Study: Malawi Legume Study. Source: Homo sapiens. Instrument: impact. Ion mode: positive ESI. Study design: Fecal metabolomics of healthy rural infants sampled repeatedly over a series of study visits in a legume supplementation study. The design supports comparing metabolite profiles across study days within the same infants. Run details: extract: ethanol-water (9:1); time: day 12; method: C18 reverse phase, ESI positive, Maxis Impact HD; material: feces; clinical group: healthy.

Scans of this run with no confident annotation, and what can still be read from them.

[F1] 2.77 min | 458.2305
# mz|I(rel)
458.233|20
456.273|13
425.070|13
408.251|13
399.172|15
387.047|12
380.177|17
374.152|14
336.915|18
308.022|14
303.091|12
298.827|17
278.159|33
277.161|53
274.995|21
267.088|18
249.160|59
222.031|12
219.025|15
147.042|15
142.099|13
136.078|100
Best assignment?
C24H32N3O6+; most likely C24H31N3O6 as [M+H]+. No structure assigned.

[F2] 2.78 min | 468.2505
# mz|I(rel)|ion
468.249|100|C26H34N3O5+ precursor
414.275|7|
390.225|7|C22H32NO5+
322.216|24|C22H28NO+
322.187|8|C17H26N2O4+•
310.181|11|C20H24NO2+
305.188|6|
294.214|11|
292.201|21|C16H26N3O2+
269.135|6|
250.140|6|C9H20N3O5+
234.114|35|C13H16NO3+
221.130|11|
206.125|11|
204.103|8|C12H14NO2+
178.064|16|C10H10O3+•
177.055|71|C10H9O3+
147.044|25|C9H7O2+
145.012|6|C5H5O5+
137.050|7|
117.035|15|C8H5O+
86.095|6|
What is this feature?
Tentatively COc1cc(C=CC(=O)NCCCCNCCCNC(=O)C=Cc2ccc(O)cc2)ccc1O or a related isomer (C26H33N3O5, [M+H]+).
Structure candidates for C26H33N3O5 [M+H]+, most likely first: COc1cc(C=CC(=O)NCCCCNCCCNC(=O)C=Cc2ccc(O)cc2)ccc1O, p=9% | COc1cc(C=CC(=O)NCCCNCCCCNC(=O)C=Cc2ccc(O)cc2)ccc1O, p=7% | COc1cc(C=CC(=O)N(CCCN)CCCCNC(=O)C=Cc2ccc(O)cc2)ccc1O, p=7% | COc1cc(C=CC(=O)NCCCN(CCCCN)C(=O)C=Cc2ccc(O)cc2)ccc1O, p=5% | COc1cc(C=CC(=O)N(CCCCN)CCCNC(=O)C=Cc2ccc(O)cc2)ccc1O, p=5% | something else, p=67%

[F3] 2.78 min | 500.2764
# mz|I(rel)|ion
500.273|100|C27H38N3O6+ precursor
498.306|11|
498.255|19|
497.272|9|
395.084|15|
353.911|12|
334.984|11|
324.232|25|C22H30NO+
321.106|29|C15H17N2O6+
307.206|10|C22H27O+
306.213|14|
236.128|24|C13H18NO3+
217.985|9|
215.023|15|
178.066|15|C13H8N+
177.055|64|C10H9O3+
166.056|10|
165.054|78|C9H9O3+
149.061|16|C9H9O2+
145.024|12|C4H5N2O4+
137.058|19|C6H7N3O+•
123.044|83|C7H7O2+
Identity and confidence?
Best ion formula, uncertain: C27H38N3O6+.

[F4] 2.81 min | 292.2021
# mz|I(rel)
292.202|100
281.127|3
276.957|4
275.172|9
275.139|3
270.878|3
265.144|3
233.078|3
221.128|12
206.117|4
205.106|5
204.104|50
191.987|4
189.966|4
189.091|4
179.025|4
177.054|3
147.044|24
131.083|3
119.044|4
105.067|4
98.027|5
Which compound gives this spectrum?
Best ion formula, uncertain: C16H26N3O2+. May be an in-source fragment.

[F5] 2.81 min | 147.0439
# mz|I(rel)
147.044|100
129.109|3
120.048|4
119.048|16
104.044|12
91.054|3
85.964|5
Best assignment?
Ion formula C9H7O2+; adduct and structure open. This scan alone may not settle the call.

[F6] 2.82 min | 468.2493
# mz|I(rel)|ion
468.249|100|C26H34N3O5+ precursor
453.343|2|
451.223|3|C26H31N2O5+
430.237|2|C23H32N3O5+
323.228|4|
322.210|16|C17H28N3O3+
304.202|3|C17H26N3O2+
293.202|2|C20H25N2+
292.204|16|
275.175|3|C16H23N2O2+
235.116|4|
234.114|10|C13H16NO3+
221.129|4|C12H17N2O2+
211.147|2|C16H19+
204.101|11|C12H14NO2+
178.061|3|
177.055|40|C10H9O3+
155.111|2|
149.061|2|C9H9O2+
147.044|20|C9H7O2+
145.028|9|C9H5O2+
117.035|3|C8H5O+
What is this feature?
Tentatively COc1cc(C=CC(=O)NCCCCN(CCCN)C(=O)C=Cc2ccc(O)cc2)ccc1O or a related isomer (C26H33N3O5, [M+H]+). Likely class: Cinnamic acids and derivatives.
Structure candidates for C26H33N3O5 [M+H]+, most likely first: COc1cc(C=CC(=O)NCCCCN(CCCN)C(=O)C=Cc2ccc(O)cc2)ccc1O, p=11% | COc1cc(C=CC(=O)NCCCCNCCCNC(=O)C=Cc2ccc(O)cc2)ccc1O, p=11% | COc1cc(C=CC(=O)N(CCCCN)CCCNC(=O)C=Cc2ccc(O)cc2)ccc1O, p=10% | COc1cc(C=CC(=O)NCCCNCCCCNC(=O)C=Cc2ccc(O)cc2)ccc1O, p=5% | something else, p=63%

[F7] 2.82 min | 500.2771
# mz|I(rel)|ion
500.273|46|C27H38N3O6+ precursor
498.262|43|
435.194|7|
385.123|8|
382.808|8|
323.223|7|
322.221|21|C15H32NO6+
321.096|28|C14H15N3O6+•
310.757|7|
305.098|11|
291.002|7|
257.187|12|C13H25N2O3+
236.129|8|C13H18NO3+
235.122|16|C16H15N2+
234.114|20|C16H14N2+•
178.063|7|
177.055|100|C10H9O3+
165.052|23|C4H9N2O5+
145.029|31|C9H5O2+
137.056|11|C3H9N2O4+
132.043|7|C8H6NO+
123.042|30|C5H5N3O+•
What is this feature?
C27H38N3O6+; most likely C27H37N3O6 as [M+H]+. No structure assigned. This scan alone may not settle the call.
Structure candidates for C27H37N3O6 [M+H]+, most likely first: COc1cc(C=CC(=O)NCCCCNCCCCNC(=O)CCc2ccc(O)c(O)c2)ccc1O (in silico), p=11% | COc1cc(C=CC(=O)NCCCCNCCCNC(=O)CCc2ccc(O)c(OC)c2)ccc1O (in silico), p=8% | something else, p=81%

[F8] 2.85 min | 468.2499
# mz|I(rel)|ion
468.249|100|C26H34N3O5+ precursor
397.182|2|
323.218|5|
322.213|17|C17H28N3O3+
305.185|4|C17H25N2O3+
304.204|5|
293.200|3|C20H25N2+
292.203|17|C16H26N3O2+
275.178|6|C21H23+
274.194|2|
235.119|3|
234.114|10|C13H16NO3+
221.129|4|C12H17N2O2+
204.101|12|C12H14NO2+
178.060|2|
177.056|42|C10H9O3+
149.061|4|C9H9O2+
147.045|18|C9H7O2+
145.028|11|C9H5O2+
119.051|5|
117.034|2|C8H5O+
What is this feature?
Tentatively COc1cc(C=CC(=O)NCCCCN(CCCN)C(=O)C=Cc2ccc(O)cc2)ccc1O or a related isomer (C26H33N3O5, [M+H]+). Likely class: Cinnamic acids and derivatives.
Structure candidates for C26H33N3O5 [M+H]+, most likely first: COc1cc(C=CC(=O)NCCCCN(CCCN)C(=O)C=Cc2ccc(O)cc2)ccc1O, p=12% | COc1cc(C=CC(=O)NCCCCNCCCNC(=O)C=Cc2ccc(O)cc2)ccc1O, p=11% | COc1cc(C=CC(=O)N(CCCCN)CCCNC(=O)C=Cc2ccc(O)cc2)ccc1O, p=10% | COc1cc(C=CC(=O)NCCCNCCCCNC(=O)C=Cc2ccc(O)cc2)ccc1O, p=5% | something else, p=62%

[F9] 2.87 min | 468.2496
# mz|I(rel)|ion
468.252|100|C26H34N3O5+ precursor
322.212|40|C17H28N3O3+
321.103|3|
309.163|3|C24H21+
305.178|4|
292.203|15|C16H26N3O2+
275.176|9|C16H23N2O2+
274.193|5|
236.107|4|C16H14NO+
234.115|16|C16H14N2+•
222.120|3|
218.103|4|C9H16NO5+
204.097|17|C7H14N3O4+
203.116|5|
177.053|45|
177.005|3|
156.049|4|
154.064|4|
147.042|26|C7H5N3O+•
145.030|18|
119.051|6|
110.075|4|
What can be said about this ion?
Tentatively COc1cc(C=CC(=O)NCCCCNCCCNC(=O)C=Cc2ccc(O)cc2)ccc1O or a related isomer (C26H33N3O5, [M+H]+).
Structure candidates for C26H33N3O5 [M+H]+, most likely first: COc1cc(C=CC(=O)NCCCCNCCCNC(=O)C=Cc2ccc(O)cc2)ccc1O, p=18% | COc1cc(C=CC(=O)NCCCN(CCCCN)C(=O)C=Cc2ccc(O)cc2)ccc1O, p=13% | COc1cc(C=CC(=O)NCCCNCCCCNC(=O)C=Cc2ccc(O)cc2)ccc1O, p=10% | COc1cc(C=CC(=O)N(CCCCN)CCCNC(=O)C=Cc2ccc(O)cc2)ccc1O, p=8% | something else, p=51%

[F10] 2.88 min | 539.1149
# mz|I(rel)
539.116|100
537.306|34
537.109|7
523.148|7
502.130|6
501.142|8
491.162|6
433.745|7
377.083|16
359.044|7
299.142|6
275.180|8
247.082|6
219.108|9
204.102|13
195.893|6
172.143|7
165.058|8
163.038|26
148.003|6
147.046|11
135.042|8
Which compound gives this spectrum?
Ion formula C25H24NaO12+; adduct and structure open. This scan alone may not settle the call.

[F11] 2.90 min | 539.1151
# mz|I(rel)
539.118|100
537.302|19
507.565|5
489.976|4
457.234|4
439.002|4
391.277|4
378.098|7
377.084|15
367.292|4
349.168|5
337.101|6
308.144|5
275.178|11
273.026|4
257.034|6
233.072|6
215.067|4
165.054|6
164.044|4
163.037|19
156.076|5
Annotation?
Best ion formula, uncertain: C25H24NaO12+.

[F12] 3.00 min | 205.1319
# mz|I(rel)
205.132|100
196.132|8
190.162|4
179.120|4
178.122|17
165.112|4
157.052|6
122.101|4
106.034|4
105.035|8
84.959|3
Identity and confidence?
Ion formula C10H18N2NaO+; adduct and structure open. This scan alone may not settle the call.

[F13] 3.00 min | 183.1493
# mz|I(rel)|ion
183.153|38|
180.014|6|
179.110|6|
176.980|6|
173.052|6|
171.104|9|
165.057|5|
164.067|5|
161.090|9|
160.057|6|
159.970|11|
157.144|6|
156.138|100|C9H18NO+
155.886|4|
142.958|6|
139.115|5|
136.081|7|
123.074|5|
97.966|5|
81.070|9|C6H9+
What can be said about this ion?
Best ion formula, uncertain: C10H19N2O+.

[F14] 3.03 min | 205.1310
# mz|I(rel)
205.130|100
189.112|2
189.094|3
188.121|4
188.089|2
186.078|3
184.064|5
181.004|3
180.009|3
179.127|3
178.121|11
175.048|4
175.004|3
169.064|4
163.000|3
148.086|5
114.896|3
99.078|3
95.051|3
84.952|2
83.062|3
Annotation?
Ion formula C10H18N2NaO+; adduct and structure open. This scan alone may not settle the call.

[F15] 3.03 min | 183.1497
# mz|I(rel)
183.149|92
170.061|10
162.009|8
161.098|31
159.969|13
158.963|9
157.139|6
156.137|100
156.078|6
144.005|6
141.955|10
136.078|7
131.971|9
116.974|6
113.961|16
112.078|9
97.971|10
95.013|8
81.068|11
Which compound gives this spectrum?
Ion formula C10H19N2O+; adduct and structure open. This scan alone may not settle the call.
